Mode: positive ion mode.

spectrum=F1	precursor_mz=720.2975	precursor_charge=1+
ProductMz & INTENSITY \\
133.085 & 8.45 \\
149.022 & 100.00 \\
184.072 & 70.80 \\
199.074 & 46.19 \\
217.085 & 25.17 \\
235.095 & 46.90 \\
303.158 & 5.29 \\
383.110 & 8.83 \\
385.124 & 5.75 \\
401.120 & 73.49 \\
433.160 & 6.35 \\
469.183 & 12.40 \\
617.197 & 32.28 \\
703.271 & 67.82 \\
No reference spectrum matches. Tentative formulas, best first: C37H47NNaO12+ 0.12; C40H50NO7S2+ 0.11. Neutral losses: NH3 to 703.271. It comes off at 18.0 min.

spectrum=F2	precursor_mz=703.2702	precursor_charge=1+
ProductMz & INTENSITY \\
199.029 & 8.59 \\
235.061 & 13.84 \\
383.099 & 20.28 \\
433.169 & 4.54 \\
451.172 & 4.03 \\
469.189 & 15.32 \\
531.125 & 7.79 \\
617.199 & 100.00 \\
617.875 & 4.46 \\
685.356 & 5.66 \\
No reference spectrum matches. Tentative formulas, best first: C37H43ClF3N2O6+ 0.84. If right, neutral C37H42ClF3N2O6, [M+H]+. Under C37H43ClF3N2O6+: assigned ions: 617.199 C32H33ClF3N2O5+, 531.125 C27H23ClF3N2O4+, 235.061 C12H12ClN2O+. It comes off at 18.1 min.

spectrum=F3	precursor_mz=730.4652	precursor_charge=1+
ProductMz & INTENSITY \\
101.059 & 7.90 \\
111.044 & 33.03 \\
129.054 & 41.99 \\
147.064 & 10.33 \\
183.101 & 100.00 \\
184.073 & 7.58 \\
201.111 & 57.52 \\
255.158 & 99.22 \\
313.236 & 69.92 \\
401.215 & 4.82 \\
Ion formula probably C38H68NO12+. Estimated probability 0.66. It comes off at 19.7 min.
Peak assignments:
m/z 101.059 C5H9O2+
m/z 111.044 C6H7O2+
m/z 129.054 C6H9O3+
m/z 147.064 C6H11O4+
m/z 183.101 C10H15O3+
m/z 201.111 C10H17O4+
m/z 255.158 C14H23O4+
m/z 313.236 C18H33O4+
m/z 401.215 C20H33O8+

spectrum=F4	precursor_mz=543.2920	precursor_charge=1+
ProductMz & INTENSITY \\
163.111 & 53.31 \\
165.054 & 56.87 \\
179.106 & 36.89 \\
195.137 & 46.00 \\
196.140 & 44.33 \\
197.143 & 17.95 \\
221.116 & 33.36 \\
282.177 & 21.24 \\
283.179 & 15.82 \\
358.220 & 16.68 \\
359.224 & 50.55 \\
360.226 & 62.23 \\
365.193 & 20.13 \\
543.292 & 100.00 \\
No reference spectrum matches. No confident formula. Fragments with one fitting formula: 163.111 C11H15O+. It comes off at 19.8 min.

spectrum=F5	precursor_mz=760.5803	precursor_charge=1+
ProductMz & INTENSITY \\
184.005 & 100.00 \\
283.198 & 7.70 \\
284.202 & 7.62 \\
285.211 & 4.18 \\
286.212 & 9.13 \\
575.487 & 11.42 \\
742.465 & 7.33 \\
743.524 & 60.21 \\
Ion formula C42H83NO8P+; adduct and structure open. This scan alone may not settle the call. It comes off at 20.3 min.

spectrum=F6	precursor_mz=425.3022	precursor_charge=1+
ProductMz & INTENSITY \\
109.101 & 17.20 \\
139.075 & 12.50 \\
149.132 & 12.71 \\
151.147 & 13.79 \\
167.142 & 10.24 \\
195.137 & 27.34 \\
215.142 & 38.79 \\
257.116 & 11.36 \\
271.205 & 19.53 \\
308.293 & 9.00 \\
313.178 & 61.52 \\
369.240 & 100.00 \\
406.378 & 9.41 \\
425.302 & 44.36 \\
Ion C28H41O3+, likely [M+H]+ of C28H40O3; structure open. Estimated probability 0.81. It comes off at 24.0 min.
Peak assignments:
m/z 109.101 C8H13+
m/z 139.075 C8H11O2+
m/z 149.132 C11H17+
m/z 151.147 C11H19+
m/z 167.142 C11H19O+
m/z 195.137 C12H19O2+
m/z 215.142 C15H19O+
m/z 257.116 C16H17O3+ loss of C12H24
m/z 271.205 C19H27O+ loss of C9H14O2
m/z 313.178 C20H25O3+ loss of C8H16
m/z 369.240 C24H33O3+ loss of C4H8
m/z 425.302 C28H41O3+ precursor

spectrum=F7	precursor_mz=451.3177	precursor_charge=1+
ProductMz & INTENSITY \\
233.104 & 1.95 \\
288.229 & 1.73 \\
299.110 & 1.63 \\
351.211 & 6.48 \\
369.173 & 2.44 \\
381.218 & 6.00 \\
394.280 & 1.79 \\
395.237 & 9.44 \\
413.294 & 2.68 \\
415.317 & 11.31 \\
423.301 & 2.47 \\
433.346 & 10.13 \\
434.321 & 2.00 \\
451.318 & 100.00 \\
Ion formula probably C30H43O3+. It comes off at 24.1 min.

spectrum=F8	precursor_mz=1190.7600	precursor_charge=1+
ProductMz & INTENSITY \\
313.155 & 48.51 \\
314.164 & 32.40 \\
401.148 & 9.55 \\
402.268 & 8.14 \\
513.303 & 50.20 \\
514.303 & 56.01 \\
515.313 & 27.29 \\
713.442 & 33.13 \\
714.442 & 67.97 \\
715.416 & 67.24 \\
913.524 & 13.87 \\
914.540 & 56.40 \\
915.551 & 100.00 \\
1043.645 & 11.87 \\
Ion formula probably C63H106N5O16+. The selected precursor is its M+2 isotope peak. Estimated probability 0.61. It comes off at 25.0 min.

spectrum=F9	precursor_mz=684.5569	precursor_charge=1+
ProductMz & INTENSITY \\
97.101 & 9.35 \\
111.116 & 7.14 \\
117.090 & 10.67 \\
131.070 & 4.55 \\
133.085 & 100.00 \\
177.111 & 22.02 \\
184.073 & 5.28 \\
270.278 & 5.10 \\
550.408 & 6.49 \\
Tentatively CCCCCCCCCCCCCCCCCCOCCOCCOCCOCCOCCOCCOCCOCCOCCO or a related isomer (C36H74O10, [M+NH4]+). Likely class: Organooxygen compounds. Estimated probability 0.61. It comes off at 26.6 min.
Peak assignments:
m/z 97.101 C7H13+
m/z 111.116 C8H15+
m/z 117.090 C6H13O2+
m/z 131.070 C6H11O3+
m/z 270.278 C17H36NO+
Possible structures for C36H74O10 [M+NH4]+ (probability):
CCCCCCCCCCCCCCCCCCOCCOCCOCCOCCOCCOCCOCCOCCOCCO (61%)
not listed (39%)

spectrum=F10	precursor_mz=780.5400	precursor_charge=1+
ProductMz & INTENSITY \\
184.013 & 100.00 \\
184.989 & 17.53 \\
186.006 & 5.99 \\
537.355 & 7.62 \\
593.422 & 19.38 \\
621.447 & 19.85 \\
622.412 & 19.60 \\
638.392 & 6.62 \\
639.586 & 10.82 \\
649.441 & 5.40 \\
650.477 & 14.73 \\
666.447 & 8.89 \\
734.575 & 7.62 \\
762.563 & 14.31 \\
Ion formula probably C44H77NO8P+. The selected precursor is its M+2 isotope peak. It comes off at 31.3 min.

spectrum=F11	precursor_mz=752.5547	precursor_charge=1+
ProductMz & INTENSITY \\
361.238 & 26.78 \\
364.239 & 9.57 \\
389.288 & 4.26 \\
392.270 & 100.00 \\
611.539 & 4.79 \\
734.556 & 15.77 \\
Ion formula probably C43H79NO7P+. Estimated probability 0.65. It comes off at 52.6 min.
Peak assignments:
m/z 361.238 C25H31NO+•
m/z 611.539 C41H71O3+ loss of C2H8NO4P

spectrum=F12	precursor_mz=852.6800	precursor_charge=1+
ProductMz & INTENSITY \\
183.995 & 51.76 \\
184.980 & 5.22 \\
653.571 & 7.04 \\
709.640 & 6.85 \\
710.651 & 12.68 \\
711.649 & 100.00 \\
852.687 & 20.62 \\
Ion C50H95NO7P+, likely [M+H]+ of C50H94NO7P; structure open. This scan alone may not settle the call. Estimated probability 0.72. It comes off at 54.6 min.
Peak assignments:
m/z 710.651 C44H89NO3P+ loss of C6H6O4
m/z 852.687 C50H95NO7P+ precursor

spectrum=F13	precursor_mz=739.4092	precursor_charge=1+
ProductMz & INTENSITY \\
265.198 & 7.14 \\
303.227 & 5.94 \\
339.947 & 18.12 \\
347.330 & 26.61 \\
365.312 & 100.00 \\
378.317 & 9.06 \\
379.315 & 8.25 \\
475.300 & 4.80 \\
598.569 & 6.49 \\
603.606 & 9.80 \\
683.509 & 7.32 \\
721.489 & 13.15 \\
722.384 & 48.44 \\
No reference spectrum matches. No confident formula. Neutral losses: NH3 to 722.384. It comes off at 56.3 min.

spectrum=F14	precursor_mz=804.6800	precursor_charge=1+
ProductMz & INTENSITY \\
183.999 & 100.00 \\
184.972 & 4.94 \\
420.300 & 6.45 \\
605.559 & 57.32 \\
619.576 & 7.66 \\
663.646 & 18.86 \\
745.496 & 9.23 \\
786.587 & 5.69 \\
A weak lead: PE O-41:0, C46H94NO7P, [M+H]+. Estimated probability 0.52. It comes off at 61.7 min.
Peak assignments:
m/z 183.999 C3H7NO6P+
m/z 605.559 C36H78O4P+ loss of C10H17NO3
m/z 619.576 C37H80O4P+ loss of C9H15NO3

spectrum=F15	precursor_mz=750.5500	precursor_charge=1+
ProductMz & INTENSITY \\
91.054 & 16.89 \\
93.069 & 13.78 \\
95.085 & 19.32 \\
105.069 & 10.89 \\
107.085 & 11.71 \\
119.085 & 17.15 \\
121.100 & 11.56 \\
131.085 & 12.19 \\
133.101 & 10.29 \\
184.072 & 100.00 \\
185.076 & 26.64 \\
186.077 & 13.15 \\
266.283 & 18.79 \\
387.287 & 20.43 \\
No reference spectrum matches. No confident formula. Fragments with one fitting formula: 133.101 C10H13+, 131.085 C10H11+, 121.100 C9H13+, 119.085 C9H11+, 107.085 C8H11+, 105.069 C8H9+, 95.085 C7H11+, 93.069 C7H9+, 91.054 C7H7+. It comes off at 65.4 min.

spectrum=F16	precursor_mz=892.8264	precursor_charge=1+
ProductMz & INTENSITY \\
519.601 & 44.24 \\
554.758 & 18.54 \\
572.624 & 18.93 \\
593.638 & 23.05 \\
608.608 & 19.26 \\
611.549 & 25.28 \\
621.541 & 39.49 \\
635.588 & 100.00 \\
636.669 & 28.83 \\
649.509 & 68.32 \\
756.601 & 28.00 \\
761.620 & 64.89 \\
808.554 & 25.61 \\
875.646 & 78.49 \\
Ion formula probably C56H110NO6+. It comes off at 67.8 min.

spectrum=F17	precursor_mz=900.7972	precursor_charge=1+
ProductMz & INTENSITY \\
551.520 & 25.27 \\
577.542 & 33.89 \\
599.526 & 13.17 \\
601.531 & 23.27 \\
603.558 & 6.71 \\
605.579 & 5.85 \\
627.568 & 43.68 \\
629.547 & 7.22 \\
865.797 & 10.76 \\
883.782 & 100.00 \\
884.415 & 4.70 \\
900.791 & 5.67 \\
Ion formula probably C57H106NO6+. It comes off at 68.5 min.

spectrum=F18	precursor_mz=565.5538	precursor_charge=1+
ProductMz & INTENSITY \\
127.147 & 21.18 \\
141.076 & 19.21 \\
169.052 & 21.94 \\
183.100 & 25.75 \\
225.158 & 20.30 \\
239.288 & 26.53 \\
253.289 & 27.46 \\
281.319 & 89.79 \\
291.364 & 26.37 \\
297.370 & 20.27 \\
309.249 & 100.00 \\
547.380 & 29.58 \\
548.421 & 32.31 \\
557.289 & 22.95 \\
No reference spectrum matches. No confident formula. Fragments with one fitting formula: 141.076 C5H9N4O+, 127.147 C9H19+. It comes off at 74.0 min.

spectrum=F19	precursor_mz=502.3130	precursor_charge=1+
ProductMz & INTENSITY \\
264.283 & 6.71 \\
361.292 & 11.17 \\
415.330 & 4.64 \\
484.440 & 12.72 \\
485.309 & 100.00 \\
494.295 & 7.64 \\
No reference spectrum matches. Tentative formulas, best first: C29H44NO6+ 0.18. It comes off at 80.9 min.

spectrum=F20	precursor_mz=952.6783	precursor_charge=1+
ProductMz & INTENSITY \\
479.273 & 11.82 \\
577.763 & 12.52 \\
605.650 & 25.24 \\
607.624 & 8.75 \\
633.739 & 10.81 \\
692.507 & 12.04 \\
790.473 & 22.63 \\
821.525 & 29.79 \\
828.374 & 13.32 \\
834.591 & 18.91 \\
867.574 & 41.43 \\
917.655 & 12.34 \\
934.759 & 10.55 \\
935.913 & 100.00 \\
Ion formula probably C50H99NO13P+. It comes off at 86.3 min.

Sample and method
Sample origin: Homo sapiens
MS platform: LTQ Orbitrap Velos
Study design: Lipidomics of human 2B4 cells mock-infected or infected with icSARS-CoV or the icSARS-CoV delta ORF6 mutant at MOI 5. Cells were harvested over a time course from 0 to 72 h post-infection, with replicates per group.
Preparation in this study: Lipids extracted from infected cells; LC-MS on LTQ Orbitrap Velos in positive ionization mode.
Strain: 2B4
Method: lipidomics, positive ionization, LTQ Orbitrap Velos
Dose: MOI 5
Treatment: mock infection
Time: 48 h post-infection
Material: cells
Study: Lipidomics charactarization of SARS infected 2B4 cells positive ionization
